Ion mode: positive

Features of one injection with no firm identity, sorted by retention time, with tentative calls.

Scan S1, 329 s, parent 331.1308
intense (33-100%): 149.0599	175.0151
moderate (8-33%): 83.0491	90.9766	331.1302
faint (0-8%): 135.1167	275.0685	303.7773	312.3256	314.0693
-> Tentative formulas, best first: C15H24O6P+ 0.71; C20H20NaO3+ 0.14. If right, neutral C15H23O6P, [M+H]+. Assuming C15H24O6P+: main product ions: 275.0685 C11H16O6P+, 175.0151 C6H8O4P+, 149.0599 C9H9O2+, 135.1167 C10H15+, 83.0491 C5H7O+.

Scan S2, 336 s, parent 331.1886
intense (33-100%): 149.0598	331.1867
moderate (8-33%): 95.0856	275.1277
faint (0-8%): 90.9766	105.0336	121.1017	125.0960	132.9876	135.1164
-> [M+Na]+ of C18H28O4; best candidate, uncertain: 2-(2-heptoxyethoxy)ethyl benzoate, CCCCCCCOCCOCCOC(=O)c1ccccc1. This scan alone may not settle the call.
Peak formulas, by exact mass: m/z 95.0856 C7H11+ | m/z 105.0336 C7H5O+ | m/z 121.1017 C9H13+ | m/z 125.0960 C8H13O+ | m/z 135.1164 C10H15+ loss of C8H13NaO4 | m/z 149.0598 C9H9O2+ loss of C9H19NaO2 | m/z 331.1867 C18H28NaO4+ precursor
Candidates for C18H28O4 [M+Na]+, with the chance of each: 2-(2-heptoxyethoxy)ethyl benzoate, CCCCCCCOCCOCCOC(=O)c1ccccc1 (0.61) | something else (0.39)

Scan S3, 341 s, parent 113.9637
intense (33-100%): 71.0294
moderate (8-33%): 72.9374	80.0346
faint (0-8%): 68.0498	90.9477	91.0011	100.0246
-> Probably not a sample metabolite as such: iron adduct ion, FeC2H4NO+. This scan alone may not settle the call.

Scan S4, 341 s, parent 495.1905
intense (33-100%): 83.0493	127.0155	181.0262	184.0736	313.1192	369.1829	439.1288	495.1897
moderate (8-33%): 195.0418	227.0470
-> Tentative formulas, best first: C21H37O9P2+ 0.77. If right, neutral C21H36O9P2, [M+H]+. Assuming C21H37O9P2+: peaks explained: 439.1288 C17H29O9P2+, 369.1829 C19H30O5P+, 313.1192 C15H22O5P+, 227.0470 C10H12O4P+, 195.0418 C6H12O5P+, 181.0262 C5H10O5P+, 127.0155 C2H8O4P+, 83.0493 C5H7O+. Mass differences fit C4H8 to 439.1288.

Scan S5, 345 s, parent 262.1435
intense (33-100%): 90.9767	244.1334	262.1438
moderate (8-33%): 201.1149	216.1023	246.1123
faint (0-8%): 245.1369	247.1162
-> Ion C15H20NO3+, likely [M+H]+ of C15H19NO3; structure open.
Peak formulas, by exact mass: m/z 201.1149 C13H15NO+• | m/z 216.1023 C13H14NO2+ loss of C2H6O | m/z 244.1334 C15H18NO2+ loss of H2O | m/z 246.1123 C14H16NO3+ loss of CH4 | m/z 262.1438 C15H20NO3+ precursor
Candidates for C15H19NO3 [M+H]+, with the chance of each: CCN(CC)c1ccc2c(C)c(CO)c(=O)oc2c1 (0.36) | something else (0.64)

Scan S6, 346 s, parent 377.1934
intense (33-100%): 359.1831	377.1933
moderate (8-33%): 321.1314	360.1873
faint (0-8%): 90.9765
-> Best ion formula, uncertain: C19H30NaO6+.
Peak formulas, by exact mass: m/z 321.1314 C15H22NaO6+ loss of C4H8 | m/z 359.1831 C19H28NaO5+ loss of H2O | m/z 377.1933 C19H30NaO6+ precursor
Candidates for C19H30O6 [M+Na]+, with the chance of each: 3,4-dibutoxy-2-butyl-5,6-dihydroxybenzoic acid, CCCCOc1c(O)c(O)c(C(=O)O)c(CCCC)c1OCCCC (0.14) | something else (0.86)

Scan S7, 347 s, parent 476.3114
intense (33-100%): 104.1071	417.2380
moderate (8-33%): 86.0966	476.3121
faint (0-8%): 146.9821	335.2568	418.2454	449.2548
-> Likely the lipid LPC O-14:0 (C22H48NO6P, [M+Na]+).
Peak formulas, by exact mass: m/z 86.0966 C5H12N+ | m/z 104.1071 C5H14NO+ | m/z 146.9821 C2H5NaO4P+ | m/z 417.2380 C19H39NaO6P+ loss of C3H9N | m/z 476.3121 C22H48NNaO6P+ precursor

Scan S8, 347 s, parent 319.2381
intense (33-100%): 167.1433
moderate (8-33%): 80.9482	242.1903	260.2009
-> Tentative formulas, best first: C19H31N2O2+ 0.88. If right, neutral C19H30N2O2, [M+H]+. Assuming C19H31N2O2+: peaks explained: 260.2009 C17H26NO+, 242.1903 C17H24N+, 167.1433 C11H19O+.

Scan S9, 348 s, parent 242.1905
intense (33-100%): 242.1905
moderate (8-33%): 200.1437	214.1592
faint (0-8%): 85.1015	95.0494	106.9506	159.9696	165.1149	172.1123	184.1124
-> Best ion formula, uncertain: C17H24N+. Another ion of the same compound would help confirm this.
Peak formulas, by exact mass: m/z 85.1015 C6H13+ loss of C11H11N | m/z 172.1123 C12H14N+ loss of C5H10 | m/z 184.1124 C13H14N+ loss of C4H10 | m/z 200.1437 C14H18N+ loss of C3H6 | m/z 214.1592 C15H20N+ loss of C2H4 | m/z 242.1905 C17H24N+ precursor

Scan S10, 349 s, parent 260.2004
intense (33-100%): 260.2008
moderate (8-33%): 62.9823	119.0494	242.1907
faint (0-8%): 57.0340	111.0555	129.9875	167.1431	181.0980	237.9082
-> Best ion formula, uncertain: C17H26NO+. This scan alone may not settle the call.

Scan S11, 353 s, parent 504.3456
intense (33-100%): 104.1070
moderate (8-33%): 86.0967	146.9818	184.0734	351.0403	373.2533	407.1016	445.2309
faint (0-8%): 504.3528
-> Ion C26H51NO6P+, likely [M+H]+ of C26H50NO6P; structure open. Likely class: Glycerophospholipids. This scan alone may not settle the call.
Peak formulas, by exact mass: m/z 86.0967 C5H12N+ | m/z 104.1070 C5H14NO+ | m/z 184.0734 C5H15NO4P+

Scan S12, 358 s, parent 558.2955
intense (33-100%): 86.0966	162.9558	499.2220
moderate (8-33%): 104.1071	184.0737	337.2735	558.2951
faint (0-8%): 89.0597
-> Likely the lipid LPC 18:2 (C26H50NO7P, [M+K]+).
Peak formulas, by exact mass: m/z 86.0966 C5H12N+ | m/z 104.1071 C5H14NO+ | m/z 162.9558 C2H5KO4P+ | m/z 337.2735 C21H37O3+ | m/z 499.2220 C23H41KO7P+ loss of C3H9N | m/z 558.2951 C26H50KNO7P+ precursor

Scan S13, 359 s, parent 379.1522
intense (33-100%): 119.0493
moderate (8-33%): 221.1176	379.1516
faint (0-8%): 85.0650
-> Ion C21H24NaO5+, likely [M+Na]+ of C21H24O5; structure open. Likely class: Benzene and substituted derivatives.
Peak formulas, by exact mass: m/z 85.0650 C5H9O+ | m/z 119.0493 C8H7O+ | m/z 221.1176 C13H17O3+ loss of C8H7NaO2 | m/z 379.1516 C21H24NaO5+ precursor

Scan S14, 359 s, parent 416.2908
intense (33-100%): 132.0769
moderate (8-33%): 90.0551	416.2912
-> Tentative formulas, best first: C24H38N3O3+ 0.84. If right, neutral C24H37N3O3, [M+H]+. Assuming C24H38N3O3+: assigned ions: 132.0769 C4H10N3O2+, 90.0551 C3H8NO2+.

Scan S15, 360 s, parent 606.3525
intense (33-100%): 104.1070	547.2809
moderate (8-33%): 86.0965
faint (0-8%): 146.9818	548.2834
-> A weak lead: LPC 23:5, C31H54NO7P, [M+Na]+.
Peak formulas, by exact mass: m/z 86.0965 C5H12N+ | m/z 104.1070 C5H14NO+ | m/z 146.9818 C2H5NaO4P+ | m/z 547.2809 C28H45NaO7P+ loss of C3H9N
